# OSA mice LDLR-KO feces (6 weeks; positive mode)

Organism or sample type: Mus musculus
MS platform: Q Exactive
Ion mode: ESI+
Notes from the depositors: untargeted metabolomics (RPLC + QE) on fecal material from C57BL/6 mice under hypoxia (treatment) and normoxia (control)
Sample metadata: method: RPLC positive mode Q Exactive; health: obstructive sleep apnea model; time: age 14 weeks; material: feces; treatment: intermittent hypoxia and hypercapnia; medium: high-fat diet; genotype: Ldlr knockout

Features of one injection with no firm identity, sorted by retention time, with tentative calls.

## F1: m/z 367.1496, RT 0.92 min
60.0453 (10, C2H6NO+), 70.0660 (15, C4H8N+), 72.0816 (13, C4H10N+), 85.0285 (15, C4H5O2+), 86.0972 (12, C5H12N+), 110.0715 (21), 120.0810 (22, C8H10N+), 130.0668 (22), 132.0826 (13), 140.0703 (10, C7H10NO2+), 144.0809 (30, C10H10N+), 146.0604 (31, C9H8NO+), 156.0807 (30, C11H10N+), 183.0944 (11), 188.0708 (81, C11H10NO2+), 189.0767 (12), 202.0889 (12), 218.0689 (12, C11H10N2O3+•), 229.0969 (100, C13H13N2O2+), 230.1040 (18, C13H14N2O2+•), 258.1125 (16, C15H16NO3+), 271.1123 (12), 276.1226 (19, C15H18NO4+ (C2H5NO3 lost)), 331.1349 (14), 332.1183 (41), 333.1208 (9), 349.1392 (47, C17H21N2O6+ (H2O lost)), 350.1475 (12, C17H22N2O6+•)
Annotation?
Likely 1-beta-D-Glucopyranosyl-L-tryptophan, NC(Cc1cn(C2OC(CO)C(O)C(O)C2O)c2ccccc12)C(=O)O or a close isomer (C17H22N2O7, [M+H]+). Estimated probability 0.83.
Chance of each structure for C17H22N2O7 [M+H]+: Tryptophan 2-C-mannoside, NC(Cc1c(C2OC(CO)C(O)C(O)C2O)[nH]c2ccccc12)C(=O)O, p=30%; 1-beta-D-Glucopyranosyl-L-tryptophan, NC(Cc1cn(C2OC(CO)C(O)C(O)C2O)c2ccccc12)C(=O)O, p=22%; O=C(O)C1Cc2c([nH]c3ccccc23)C(C(O)C(O)C(O)C(O)CO)N1, p=3%; something else, p=45%

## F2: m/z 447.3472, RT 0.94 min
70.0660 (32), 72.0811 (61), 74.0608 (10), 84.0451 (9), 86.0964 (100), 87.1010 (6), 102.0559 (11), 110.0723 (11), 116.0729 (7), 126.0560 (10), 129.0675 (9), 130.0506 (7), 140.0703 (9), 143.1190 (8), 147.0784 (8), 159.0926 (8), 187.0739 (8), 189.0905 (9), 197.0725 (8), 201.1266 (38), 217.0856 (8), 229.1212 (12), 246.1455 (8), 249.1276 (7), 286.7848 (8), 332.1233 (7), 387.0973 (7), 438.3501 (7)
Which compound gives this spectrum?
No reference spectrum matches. Formula: undetermined. Small ions: 143.1190 C7H15N2O+, 130.0506 C5H8NO3+, 126.0560 C6H8NO2+, 102.0559 C4H8NO2+, 86.0964 C5H12N+, 84.0451 C4H6NO+, 74.0608 C3H8NO+, 72.0811 C4H10N+, 70.0660 C4H8N+. Possible markers: 86.0964 (leucine or isoleucine immonium), 70.0660 (proline immonium).

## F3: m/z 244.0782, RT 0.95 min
70.0654 (42, C4H8N+), 72.0809 (16, C4H10N+), 84.0444 (9, C4H6NO+), 84.0808 (34, C5H10N+), 86.0964 (55, C5H12N+), 87.0559 (3), 110.0725 (7), 112.0505 (14), 113.0343 (18), 116.0707 (12, C5H10NO2+), 120.0821 (12), 129.1021 (20), 130.0515 (3), 130.0865 (9, C6H12NO2+), 132.1021 (9, C6H14NO2+), 133.0334 (6), 140.1071 (16), 143.1189 (5), 147.1149 (9), 156.0790 (6), 175.1212 (5), 182.0637 (12), 200.1309 (5), 210.0615 (7), 226.0687 (16, C8H13NNaO5+ (H2O lost)), 227.1067 (5), 228.0687 (24), 244.0787 (100, C8H15NNaO6+ (precursor))
Annotation?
Ion formula probably C8H15NNaO6+. This scan alone may not settle the call. Estimated probability 0.70.
Chance of each structure for C8H15NO6 [M+Na]+: N-acetylglucosamine, CC(=O)NC1C(O)OC(CO)C(O)C1O, p=11%; N-Acetyl-D-Mannosamine, CC(=O)NC(C=O)C(O)C(O)C(O)CO, p=3%; something else, p=86%
